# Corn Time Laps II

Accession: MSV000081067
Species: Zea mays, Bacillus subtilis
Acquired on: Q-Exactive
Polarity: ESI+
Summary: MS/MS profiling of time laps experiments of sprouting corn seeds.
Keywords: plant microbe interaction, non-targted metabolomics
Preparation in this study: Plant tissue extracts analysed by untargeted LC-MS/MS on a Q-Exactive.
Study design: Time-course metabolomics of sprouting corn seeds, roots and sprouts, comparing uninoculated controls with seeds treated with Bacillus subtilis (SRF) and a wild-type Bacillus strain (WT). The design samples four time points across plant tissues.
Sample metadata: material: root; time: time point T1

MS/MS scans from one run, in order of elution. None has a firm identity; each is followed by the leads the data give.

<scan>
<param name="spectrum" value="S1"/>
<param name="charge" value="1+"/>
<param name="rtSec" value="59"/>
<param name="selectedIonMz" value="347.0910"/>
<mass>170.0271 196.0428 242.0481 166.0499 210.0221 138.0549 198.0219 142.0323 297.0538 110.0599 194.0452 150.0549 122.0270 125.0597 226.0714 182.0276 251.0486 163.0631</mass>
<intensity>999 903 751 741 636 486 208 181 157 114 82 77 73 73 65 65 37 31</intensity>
<assignment>"C7H8NO2S+" "C9H10NO2S+" "C10H12NO4S+" "C8H8NO3+" "C9H8NO3S+" "C7H8NO2+" "C8H8NO3S+" "C6H8NOS+" "C12H13N2O5S+" "C6H8NO+" "C9H8NO4+" "C8H8NO2+" "C3H8NO2S+" "C7H9O2+" "C10H12NO5+" "C8H8NO2S+" "" ""</assignment>
</scan>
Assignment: C13H19N2O7S+; most likely C13H18N2O7S as [M+H]+. No structure assigned.

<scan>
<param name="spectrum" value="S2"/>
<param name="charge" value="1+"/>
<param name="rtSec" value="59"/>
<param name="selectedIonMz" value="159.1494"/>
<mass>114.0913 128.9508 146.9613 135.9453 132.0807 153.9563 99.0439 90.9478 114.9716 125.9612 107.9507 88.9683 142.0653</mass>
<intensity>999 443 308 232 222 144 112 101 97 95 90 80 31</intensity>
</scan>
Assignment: C8H19N2O+; most likely C8H18N2O as [M+H]+. No structure assigned. Some main peaks are unassigned, so the spectrum may be mixed.

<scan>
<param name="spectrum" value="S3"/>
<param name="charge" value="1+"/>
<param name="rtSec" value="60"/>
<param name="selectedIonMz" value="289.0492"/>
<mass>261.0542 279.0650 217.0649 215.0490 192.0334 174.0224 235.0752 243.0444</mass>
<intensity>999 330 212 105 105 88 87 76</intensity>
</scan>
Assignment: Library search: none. No formula scored well. Neutral losses: CO to 261.0542, C2H2O3 to 215.0490.

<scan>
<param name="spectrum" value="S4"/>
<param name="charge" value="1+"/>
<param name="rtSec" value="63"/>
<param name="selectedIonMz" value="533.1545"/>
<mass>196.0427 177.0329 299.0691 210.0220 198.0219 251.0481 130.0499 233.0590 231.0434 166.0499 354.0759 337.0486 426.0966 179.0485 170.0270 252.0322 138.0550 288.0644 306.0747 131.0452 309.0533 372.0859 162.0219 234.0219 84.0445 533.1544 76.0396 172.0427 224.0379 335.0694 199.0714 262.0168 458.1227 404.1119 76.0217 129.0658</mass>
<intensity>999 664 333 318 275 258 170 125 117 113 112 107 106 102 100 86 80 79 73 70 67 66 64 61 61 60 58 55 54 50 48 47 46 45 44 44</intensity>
<assignment>"C9H10NO2S+" "" "C12H15N2O5S+" "C9H8NO3S+" "C8H8NO3S+" "" "C5H8NO3+" "" "" "C8H8NO3+" "C14H16N3O6S+" "C14H13N2O6S+" "C17H20N3O8S+" "" "C7H8NO2S+" "" "C7H8NO2+" "" "" "C4H7N2O3+" "C13H13N2O5S+" "C14H18N3O7S+" "C5H8NO3S+" "C11H8NO3S+" "C4H6NO+" "C20H29N4O11S+ precursor" "C2H6NO2+" "C7H10NO2S+" "C10H10NO3S+" "C15H15N2O5S+" "C8H11N2O4+" "C12H8NO4S+" "C18H24N3O9S+" "C15H22N3O8S+" "C2H6NS+" "C5H9N2O2+"</assignment>
</scan>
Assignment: C20H29N4O11S+; most likely C20H28N4O11S as [M+H]+. No structure assigned. Class: Carboxylic acids and derivatives.

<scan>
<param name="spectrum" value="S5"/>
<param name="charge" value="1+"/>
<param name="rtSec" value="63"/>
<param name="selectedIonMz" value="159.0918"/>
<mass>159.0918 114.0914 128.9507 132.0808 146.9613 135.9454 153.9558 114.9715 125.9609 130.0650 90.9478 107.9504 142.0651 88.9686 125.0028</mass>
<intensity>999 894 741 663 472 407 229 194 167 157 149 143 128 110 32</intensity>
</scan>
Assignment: The ion is C10H11N2+. Some main peaks are unassigned, so the spectrum may be mixed.

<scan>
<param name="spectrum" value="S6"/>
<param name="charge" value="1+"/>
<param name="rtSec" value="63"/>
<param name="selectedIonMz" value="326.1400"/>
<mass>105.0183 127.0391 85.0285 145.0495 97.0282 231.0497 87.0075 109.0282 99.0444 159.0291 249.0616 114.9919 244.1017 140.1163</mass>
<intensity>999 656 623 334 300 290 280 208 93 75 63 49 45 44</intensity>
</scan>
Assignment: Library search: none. Candidate ion formulas, none certain: C19H20NO4+ (score 0.26, explains 75%). Fragments with one fitting formula: 127.0391 C6H7O3+, 105.0183 C3H5O4+, 99.0444 C5H7O2+, 87.0075 C3H3O3+, 85.0285 C4H5O2+.

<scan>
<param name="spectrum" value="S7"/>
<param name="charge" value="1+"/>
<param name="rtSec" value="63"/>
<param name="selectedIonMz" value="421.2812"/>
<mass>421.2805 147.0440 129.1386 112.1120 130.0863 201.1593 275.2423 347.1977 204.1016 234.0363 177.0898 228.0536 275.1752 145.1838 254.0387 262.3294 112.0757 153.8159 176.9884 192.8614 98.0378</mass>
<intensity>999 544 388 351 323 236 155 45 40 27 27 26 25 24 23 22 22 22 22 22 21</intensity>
<assignment>"C22H37N4O4+ precursor" "C9H7O2+" "C7H17N2+" "C7H14N+" "C6H12NO2+" "C10H21N2O2+" "" "C19H27N2O4+" "C12H14NO2+" "" "" "" "C16H23N2O2+" "" "" "" "C6H10NO+" "" "" "" ""</assignment>
</scan>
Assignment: C22H37N4O4+; most likely C22H36N4O4 as [M+H]+. No structure assigned.

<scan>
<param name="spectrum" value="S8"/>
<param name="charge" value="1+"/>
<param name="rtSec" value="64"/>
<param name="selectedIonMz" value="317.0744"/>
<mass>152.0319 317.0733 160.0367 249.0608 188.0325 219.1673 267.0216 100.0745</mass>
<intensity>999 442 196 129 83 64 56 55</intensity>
<assignment>"C5H7NNaO3+" "C13H14N2NaO6+ precursor" "C7H7NNaO2+" "C10H12NNaO5+•" "C8H7NNaO3+" "" "" ""</assignment>
</scan>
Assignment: Tentative composition C13H14N2NaO6+. This ion alone may not settle the call.

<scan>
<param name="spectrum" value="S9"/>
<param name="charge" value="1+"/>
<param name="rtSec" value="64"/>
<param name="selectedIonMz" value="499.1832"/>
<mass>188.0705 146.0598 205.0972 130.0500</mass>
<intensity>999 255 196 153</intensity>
<assignment>"C11H10NO2+" "C9H8NO+" "C11H13N2O2+" "C5H8NO3+"</assignment>
</scan>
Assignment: Tentative composition C24H27N4O8+.

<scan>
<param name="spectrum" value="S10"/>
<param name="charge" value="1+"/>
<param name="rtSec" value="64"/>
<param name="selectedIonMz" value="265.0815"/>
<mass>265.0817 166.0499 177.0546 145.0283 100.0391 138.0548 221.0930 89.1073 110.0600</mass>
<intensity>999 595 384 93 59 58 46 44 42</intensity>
<assignment>"C12H13N2O5+ precursor" "C8H8NO3+" "C10H9O3+" "C9H5O2+" "C4H6NO2+" "C7H8NO2+" "C11H13N2O3+" "" "C6H8NO+"</assignment>
</scan>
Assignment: Tentative composition C12H13N2O5+. A better scan would help confirm this.

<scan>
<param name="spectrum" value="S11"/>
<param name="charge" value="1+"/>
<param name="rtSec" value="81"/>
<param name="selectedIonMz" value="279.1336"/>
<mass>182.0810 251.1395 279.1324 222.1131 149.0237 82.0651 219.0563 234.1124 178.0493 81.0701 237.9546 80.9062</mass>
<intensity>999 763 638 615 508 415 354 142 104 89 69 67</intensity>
<assignment>"C9H12NO3+" "C13H19N2O3+" "C14H19N2O4+ precursor" "C12H16NO3+" "C8H5O3+" "C5H8N+" "" "C13H16NO3+" "C9H8NO3+" "C6H9+" "" ""</assignment>
</scan>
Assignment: Tentative composition C14H19N2O4+. Possibly formed in the source.

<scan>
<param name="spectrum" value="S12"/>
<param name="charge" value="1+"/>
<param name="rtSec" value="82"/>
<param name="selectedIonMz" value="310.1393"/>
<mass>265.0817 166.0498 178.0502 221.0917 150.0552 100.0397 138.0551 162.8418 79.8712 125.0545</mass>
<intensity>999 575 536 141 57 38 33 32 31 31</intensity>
<assignment>"C12H13N2O5+" "C8H8NO3+" "C9H8NO3+" "C11H13N2O3+" "C8H8NO2+" "" "" "" "" ""</assignment>
</scan>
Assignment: Tentative composition C14H20N3O5+.

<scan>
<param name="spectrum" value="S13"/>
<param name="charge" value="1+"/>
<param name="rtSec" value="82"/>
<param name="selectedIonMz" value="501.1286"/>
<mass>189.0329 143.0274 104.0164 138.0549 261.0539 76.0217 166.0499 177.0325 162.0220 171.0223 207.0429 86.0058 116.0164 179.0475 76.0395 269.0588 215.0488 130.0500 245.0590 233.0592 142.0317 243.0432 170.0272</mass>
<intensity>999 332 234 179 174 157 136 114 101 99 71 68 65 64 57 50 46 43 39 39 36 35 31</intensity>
<assignment>"" "C5H7N2OS+" "C3H6NOS+" "C7H8NO2+" "" "C2H6NS+" "C8H8NO3+" "C5H9N2O3S+" "C5H8NO3S+" "" "C6H11N2O4S+" "C3H4NS+" "C4H6NOS+" "" "C2H6NO2+" "" "" "C5H8NO3+" "" "" "" "" ""</assignment>
</scan>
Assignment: Tentative composition C19H25N4O10S+.

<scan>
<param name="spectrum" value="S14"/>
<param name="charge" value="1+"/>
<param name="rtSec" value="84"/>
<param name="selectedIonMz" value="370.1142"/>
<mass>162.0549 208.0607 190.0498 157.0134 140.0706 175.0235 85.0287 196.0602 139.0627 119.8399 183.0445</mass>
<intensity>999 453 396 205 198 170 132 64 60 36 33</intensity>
<assignment>"C9H8NO2+" "C10H10NO4+" "C10H8NO3+" "C6H5O5+" "C7H10NO2+" "C6H7O6+" "C4H5O2+" "C9H10NO4+" "" "" ""</assignment>
</scan>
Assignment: C16H20NO9+; most likely C16H19NO9 as [M+H]+. No structure assigned.

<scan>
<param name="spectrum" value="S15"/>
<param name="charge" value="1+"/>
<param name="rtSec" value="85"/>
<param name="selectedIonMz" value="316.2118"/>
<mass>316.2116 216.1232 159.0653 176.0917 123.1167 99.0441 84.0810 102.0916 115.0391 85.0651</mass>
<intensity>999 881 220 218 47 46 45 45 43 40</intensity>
<assignment>"C16H30NO5+ precursor" "C10H18NO4+" "C7H11O4+" "C7H14NO4+" "C9H15+" "C5H7O2+" "C5H10N+" "C5H12NO+" "C5H7O3+" "C5H9O+"</assignment>
</scan>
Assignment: [M+H]+ of C16H29NO5; best candidate, uncertain: COC(=O)CCC(=O)OCCN1C(C)(C)CC(O)CC1(C)C.
Structure candidates for C16H29NO5 [M+H]+, most likely first: COC(=O)CCC(=O)OCCN1C(C)(C)CC(O)CC1(C)C (0.66) | C=C(CC(=O)OC)OOCCN1C(C)(C)CC(O)CC1(C)C (0.06) | COC(=O)CCC(=O)OCCN1C(C)(C)CCC(O)C1(C)C (0.03) | none of these (0.25)

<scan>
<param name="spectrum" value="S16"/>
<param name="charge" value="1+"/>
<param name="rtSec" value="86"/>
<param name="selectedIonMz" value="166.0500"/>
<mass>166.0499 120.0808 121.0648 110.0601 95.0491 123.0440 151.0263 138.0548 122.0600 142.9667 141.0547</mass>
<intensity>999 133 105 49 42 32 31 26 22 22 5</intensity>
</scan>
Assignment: C8H8NO3+; most likely C8H7NO3 as [M+H]+. No structure assigned.
